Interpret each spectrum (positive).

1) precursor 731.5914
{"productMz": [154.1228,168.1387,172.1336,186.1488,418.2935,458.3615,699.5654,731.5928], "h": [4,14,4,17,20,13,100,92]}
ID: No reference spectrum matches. Formula: undetermined. Mass differences fit CH4O to 699.5654. By mass alone: 168.1387 C10H18NO+. Retention time: 12.6 min.

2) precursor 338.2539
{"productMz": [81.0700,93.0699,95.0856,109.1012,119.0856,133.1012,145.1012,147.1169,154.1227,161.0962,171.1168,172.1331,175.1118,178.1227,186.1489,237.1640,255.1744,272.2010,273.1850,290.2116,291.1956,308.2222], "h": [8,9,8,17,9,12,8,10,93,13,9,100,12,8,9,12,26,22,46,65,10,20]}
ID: Best ion formula, uncertain: C16H36NO6+. Retention time: 8.9 min.
Peaks:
  81.0700: C6H9+
  93.0699: C7H9+
  95.0856: C7H11+
  109.1012: C8H13+
  119.0856: C9H11+
  133.1012: C10H13+
  145.1012: C11H13+
  147.1169: C11H15+
  154.1227: C9H16NO+
  161.0962: C11H13O+
  171.1168: C13H15+
  172.1331: C9H18NO2+
  175.1118: C12H15O+
  178.1227: C11H16NO+

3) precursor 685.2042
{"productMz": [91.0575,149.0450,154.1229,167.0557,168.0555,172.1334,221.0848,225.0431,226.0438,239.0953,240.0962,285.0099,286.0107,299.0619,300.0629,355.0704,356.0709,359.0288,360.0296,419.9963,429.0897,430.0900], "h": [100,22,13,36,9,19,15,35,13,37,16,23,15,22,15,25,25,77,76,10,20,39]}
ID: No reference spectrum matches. Formula: undetermined. By mass alone: 172.1334 C9H18NO2+, 168.0555 C10H6N3+, 154.1229 C9H16NO+, 149.0450 C5H9O5+. Retention time: 12.2 min.

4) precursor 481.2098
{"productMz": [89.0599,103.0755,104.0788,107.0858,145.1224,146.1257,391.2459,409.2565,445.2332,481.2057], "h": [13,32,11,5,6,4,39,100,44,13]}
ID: Best ion formula, uncertain: C28H30N2NaO4+. Another ion of the same compound would help confirm this. Some main peaks are unassigned, so the spectrum may be mixed. Retention time: 9.8 min.

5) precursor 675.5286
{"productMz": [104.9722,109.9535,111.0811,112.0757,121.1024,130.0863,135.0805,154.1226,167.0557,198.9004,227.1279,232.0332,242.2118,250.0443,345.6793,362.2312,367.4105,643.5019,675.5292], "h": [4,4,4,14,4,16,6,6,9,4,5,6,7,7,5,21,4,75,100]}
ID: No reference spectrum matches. Formula: undetermined. Mass differences fit CH4O to 643.5019. By mass alone: 154.1226 C9H16NO+, 135.0805 C9H11O+, 130.0863 C6H12NO2+, 112.0757 C6H10NO+, 111.0811 C7H11O+. Retention time: 11.7 min.

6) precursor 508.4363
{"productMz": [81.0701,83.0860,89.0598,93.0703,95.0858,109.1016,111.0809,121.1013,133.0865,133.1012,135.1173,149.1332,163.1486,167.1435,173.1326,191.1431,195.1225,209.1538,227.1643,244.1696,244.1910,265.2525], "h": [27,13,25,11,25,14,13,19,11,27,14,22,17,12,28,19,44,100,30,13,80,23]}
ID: Best ion formula, uncertain: C31H58NO4+. Retention time: 12.4 min.
Peaks:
  81.0701: C6H9+
  83.0860: C6H11+
  93.0703: C7H9+
  95.0858: C7H11+
  109.1016: C8H13+
  111.0809: C7H11O+
  121.1013: C9H13+
  133.1012: C10H13+
  135.1173: C10H15+
  149.1332: C11H17+
  163.1486: C12H19+
  167.1435: C11H19O+
  173.1326: C13H17+
  191.1431: C13H19O+
  209.1538: C13H21O2+
  227.1643: C13H23O3+
  244.1696: C16H22NO+
  244.1910: C13H26NO3+
  265.2525: C18H33O+

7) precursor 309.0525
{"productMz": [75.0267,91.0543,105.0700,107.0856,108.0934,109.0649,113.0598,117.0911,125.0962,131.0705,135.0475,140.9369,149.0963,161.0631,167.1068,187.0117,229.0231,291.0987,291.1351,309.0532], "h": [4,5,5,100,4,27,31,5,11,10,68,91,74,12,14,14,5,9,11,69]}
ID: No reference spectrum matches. Formula: undetermined. By mass alone: 149.0963 C10H13O+, 113.0598 C6H9O2+, 109.0649 C7H9O+, 107.0856 C8H11+, 105.0700 C8H9+, 91.0543 C7H7+. Retention time: 0.7 min.

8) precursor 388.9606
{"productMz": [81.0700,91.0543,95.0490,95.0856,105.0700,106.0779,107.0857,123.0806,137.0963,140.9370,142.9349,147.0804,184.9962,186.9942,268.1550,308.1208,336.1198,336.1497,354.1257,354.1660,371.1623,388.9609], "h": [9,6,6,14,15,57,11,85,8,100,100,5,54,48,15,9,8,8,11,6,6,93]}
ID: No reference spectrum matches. Formula: undetermined. By mass alone: 137.0963 C9H13O+, 123.0806 C8H11O+, 107.0857 C8H11+, 105.0700 C8H9+, 95.0856 C7H11+, 95.0490 C6H7O+, 91.0543 C7H7+, 81.0700 C6H9+. Retention time: 4.4 min.

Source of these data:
Source given for the study: environmental samples
MS platform: Q Exactive
Study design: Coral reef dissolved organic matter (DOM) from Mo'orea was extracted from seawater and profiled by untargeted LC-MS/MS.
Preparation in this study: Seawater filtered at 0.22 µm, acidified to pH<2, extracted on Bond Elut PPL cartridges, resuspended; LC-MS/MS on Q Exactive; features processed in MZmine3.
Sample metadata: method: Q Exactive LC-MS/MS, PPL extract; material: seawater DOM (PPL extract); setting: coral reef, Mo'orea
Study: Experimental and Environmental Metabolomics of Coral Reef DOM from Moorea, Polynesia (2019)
